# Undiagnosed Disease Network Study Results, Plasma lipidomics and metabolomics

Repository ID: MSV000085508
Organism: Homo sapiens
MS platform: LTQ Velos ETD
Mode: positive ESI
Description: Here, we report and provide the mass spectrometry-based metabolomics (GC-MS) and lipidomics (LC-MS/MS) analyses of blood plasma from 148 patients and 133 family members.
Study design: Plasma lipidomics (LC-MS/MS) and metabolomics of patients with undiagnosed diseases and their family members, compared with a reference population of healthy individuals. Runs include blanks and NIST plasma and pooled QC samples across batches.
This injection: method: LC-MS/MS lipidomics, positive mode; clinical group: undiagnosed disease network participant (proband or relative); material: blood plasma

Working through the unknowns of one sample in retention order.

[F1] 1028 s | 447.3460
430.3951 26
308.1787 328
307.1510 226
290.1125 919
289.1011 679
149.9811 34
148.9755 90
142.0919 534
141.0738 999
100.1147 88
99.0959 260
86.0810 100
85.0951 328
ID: Ion formula probably C28H47O4+. This scan alone may not settle the call. Some main peaks are unassigned, so the spectrum may be mixed.

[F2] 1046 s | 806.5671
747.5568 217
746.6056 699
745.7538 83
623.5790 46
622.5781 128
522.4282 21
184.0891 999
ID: Tentatively the lipid PC 38:6 (C46H80NO8P, [M+H]+).
Peak formulas, by exact mass: 747.5568 = C44H78NO6P+•; 622.5781 = C39H76NO4+

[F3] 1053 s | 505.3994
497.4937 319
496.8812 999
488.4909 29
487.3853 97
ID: Ion formula probably C30H53N2O4+. This scan alone may not settle the call. Some main peaks are unassigned, so the spectrum may be mixed.

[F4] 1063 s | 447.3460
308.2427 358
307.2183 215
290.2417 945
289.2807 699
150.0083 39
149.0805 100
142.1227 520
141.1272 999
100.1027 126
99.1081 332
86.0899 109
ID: Ion formula probably C28H47O4+. Some main peaks are unassigned, so the spectrum may be mixed.

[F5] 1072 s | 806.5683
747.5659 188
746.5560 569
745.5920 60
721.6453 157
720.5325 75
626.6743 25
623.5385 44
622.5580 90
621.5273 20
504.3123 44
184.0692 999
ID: Composition C46H81NO8P+; not identified further.

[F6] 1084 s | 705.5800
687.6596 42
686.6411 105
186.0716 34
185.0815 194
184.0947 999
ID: Ion formula probably C40H82O7P+. This scan alone may not settle the call. Some main peaks are unassigned, so the spectrum may be mixed.

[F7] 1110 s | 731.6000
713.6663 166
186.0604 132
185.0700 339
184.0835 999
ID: Ion formula probably C41H84N2O6P+. This scan alone may not settle the call.
Peak formulas, by exact mass: 184.0835 = C8H12N2O3+•

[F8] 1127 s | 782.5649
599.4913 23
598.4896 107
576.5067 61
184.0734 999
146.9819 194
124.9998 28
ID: Ion formula probably C42H82NNaO8P+. Class: Glycerophospholipids.
Peak formulas, by exact mass: 146.9819 = C2H5NaO4P+

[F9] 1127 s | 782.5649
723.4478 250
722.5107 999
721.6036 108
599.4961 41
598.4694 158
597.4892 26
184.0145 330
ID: Tentatively the lipid PC 36:4 (C44H80NO8P, [M+H]+). This scan alone may not settle the call.
Peak formulas, by exact mass: 722.5107 = C41H73NO7P+ (loss of C3H8O)

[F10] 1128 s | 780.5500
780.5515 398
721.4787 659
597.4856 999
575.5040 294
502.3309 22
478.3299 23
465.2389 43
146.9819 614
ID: Ion C42H80NNaO8P+, likely [M+Na]+ of C42H80NO8P; structure open. Class: Glycerophospholipids.
Peak formulas, by exact mass: 780.5515 = precursor; 721.4787 = C39H71NaO8P+ (loss of C3H9N); 465.2389 = C23H39NaO6P+; 146.9819 = C2H5NaO4P+

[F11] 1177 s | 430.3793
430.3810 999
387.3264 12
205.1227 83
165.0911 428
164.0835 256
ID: Tentative formulas, best first: C25H53NO2P+ (100% of fragment height).

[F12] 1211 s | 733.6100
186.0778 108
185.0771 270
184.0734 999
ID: Ion formula probably C41H84N2O6P+. What was isolated is the M+2 isotope of that ion.

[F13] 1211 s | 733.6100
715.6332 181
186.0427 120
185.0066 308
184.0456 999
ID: Ion formula probably C41H84N2O6P+. What was isolated is the M+2 isotope of that ion.

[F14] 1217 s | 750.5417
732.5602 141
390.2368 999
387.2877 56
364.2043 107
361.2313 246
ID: Probably PE 38:4, C43H78NO8P, as [M+H-H2O]+. This scan alone may not settle the call.
Peak formulas, by exact mass: 387.2877 = C25H39O3+; 364.2043 = C20H31NO3P+

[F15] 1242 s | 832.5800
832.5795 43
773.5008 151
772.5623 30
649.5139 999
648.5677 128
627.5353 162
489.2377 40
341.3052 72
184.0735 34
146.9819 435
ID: Tentatively the lipid PC 38:4 (C46H84NO8P, [M+Na]+).
Peak formulas, by exact mass: 832.5795 = precursor; 341.3052 = C21H41O3+; 146.9819 = C2H5NaO4P+

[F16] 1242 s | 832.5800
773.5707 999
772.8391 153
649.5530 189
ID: Tentatively the lipid PC 38:4 (C46H84NO8P, [M+Na]+).
